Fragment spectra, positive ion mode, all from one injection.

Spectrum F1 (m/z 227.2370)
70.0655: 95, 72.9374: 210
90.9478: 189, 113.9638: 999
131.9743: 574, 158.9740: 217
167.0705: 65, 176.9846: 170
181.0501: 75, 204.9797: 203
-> Ion formula C15H31O+; adduct and structure open. A better scan would help confirm this. Some main peaks are unassigned, so the spectrum may be mixed. Retention 0.5 min.

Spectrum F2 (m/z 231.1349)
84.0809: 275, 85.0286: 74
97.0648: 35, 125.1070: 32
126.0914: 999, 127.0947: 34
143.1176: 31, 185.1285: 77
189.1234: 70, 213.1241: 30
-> Likely N,N'-Diacetyl-lysine, CC(=O)NCCCCC(NC(C)=O)C(=O)O (C10H18N2O4, [M+H]+). Retention 0.6 min.
Peak assignments: 189.1234: C8H17N2O3+ (C2H2O lost) | 185.1285: C9H17N2O2+ (CH2O2 lost) | 126.0914: C7H12NO+ (C3H7NO3 lost) | 85.0286: C4H5O2+ (C6H14N2O2 lost) | 84.0809: C5H10N+ (C5H9NO4 lost)
Structure candidates for C10H18N2O4 [M+H]+, most likely first: N,N'-Diacetyl-lysine, CC(=O)NCCCCC(NC(C)=O)C(=O)O: 75% | something else: 25%

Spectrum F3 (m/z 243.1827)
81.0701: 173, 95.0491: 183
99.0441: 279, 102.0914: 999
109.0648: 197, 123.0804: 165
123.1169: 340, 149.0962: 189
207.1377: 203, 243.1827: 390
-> Low-mass fragments fit 123.1169 C9H15+, 81.0701 C6H9+. No formula scored well. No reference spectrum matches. Retention 1.5 min.

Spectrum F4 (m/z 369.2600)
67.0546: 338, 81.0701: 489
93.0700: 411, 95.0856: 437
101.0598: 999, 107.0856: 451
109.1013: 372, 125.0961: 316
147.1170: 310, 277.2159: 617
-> Low-mass fragments fit 147.1170 C11H15+, 109.1013 C8H13+, 107.0856 C8H11+, 101.0598 C5H9O2+, 95.0856 C7H11+, 93.0700 C7H9+, 81.0701 C6H9+, 67.0546 C5H7+. No formula scored well. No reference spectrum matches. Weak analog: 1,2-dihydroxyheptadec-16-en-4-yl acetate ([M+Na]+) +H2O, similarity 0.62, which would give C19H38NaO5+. Retention 3.6 min.

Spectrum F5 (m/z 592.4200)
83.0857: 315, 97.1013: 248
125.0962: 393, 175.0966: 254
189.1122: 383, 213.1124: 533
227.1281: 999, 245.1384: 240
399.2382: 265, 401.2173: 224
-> Candidate ion formulas, none certain: C34H58NO7+ (score 0.76, explains 91%). Assuming C34H58NO7+: assigned ions: 399.2382 C21H35O7+, 245.1384 C12H21O5+, 227.1281 C12H19O4+, 213.1124 C11H17O4+, 189.1122 C9H17O4+, 175.0966 C8H15O4+, 97.1013 C7H13+, 83.0857 C6H11+. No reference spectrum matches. Retention 4.5 min.

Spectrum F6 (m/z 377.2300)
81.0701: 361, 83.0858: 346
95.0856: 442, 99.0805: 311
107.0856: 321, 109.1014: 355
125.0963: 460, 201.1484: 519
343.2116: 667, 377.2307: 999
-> Best ion formula, uncertain: C22H33O5+. A better scan would help confirm this. Retention 4.7 min.
Peak assignments: 377.2307: precursor | 201.1484: C11H21O3+ (C11H12O2 lost) | 109.1014: C8H13+ | 107.0856: C8H11+ | 99.0805: C6H11O+ | 95.0856: C7H11+ | 83.0858: C6H11+ | 81.0701: C6H9+
Structure candidates for C22H32O5 [M+H]+, most likely first: CCC(O)C=CC(C=O)C(CC=CCC=CCC=CCCC(=O)O)C(C)=O: 5% | 10-(2,5-dioxooxolan-3-yl)octadeca-8,12,15-trienoic acid, CCC=CCC=CCC(C=CCCCCCCC(=O)O)C1CC(=O)OC1=O: 4% | 13-epi-13-D4t-NeuroP, CCC1C(=O)CC(O)C1C=CC(O)CC=CCC=CCC=CCCC(=O)O: 3% | something else: 88%

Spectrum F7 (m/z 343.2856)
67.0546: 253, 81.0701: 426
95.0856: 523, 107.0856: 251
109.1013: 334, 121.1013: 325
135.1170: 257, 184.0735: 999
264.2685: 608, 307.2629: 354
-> Low-mass fragments fit 135.1170 C10H15+, 109.1013 C8H13+, 107.0856 C8H11+, 95.0856 C7H11+, 81.0701 C6H9+, 67.0546 C5H7+. Candidate ion formulas, none certain: C21H35N4+ (score 0.09, explains 91%). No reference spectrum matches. Retention 5.1 min.

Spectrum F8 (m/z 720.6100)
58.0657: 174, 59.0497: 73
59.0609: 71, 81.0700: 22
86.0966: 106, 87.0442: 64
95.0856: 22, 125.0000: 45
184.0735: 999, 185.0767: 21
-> Low-mass fragments fit 87.0442 C4H7O2+, 86.0966 C5H12N+, 59.0609 C2H7N2+, 59.0497 C3H7O+, 58.0657 C3H8N+. No formula scored well. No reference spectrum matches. Retention 6.0 min.

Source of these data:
Organism: Homo sapiens
Acquired on: Q Exactive
Study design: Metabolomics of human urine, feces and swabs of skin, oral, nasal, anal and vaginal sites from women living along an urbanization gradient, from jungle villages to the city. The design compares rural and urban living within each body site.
Clinical group: healthy
Material: nasal cavity
Method: C18 positive ESI, Q Exactive
Extract: ethanol-water (9:1)
Data set: Amerindians UrbanizationGradient
Repository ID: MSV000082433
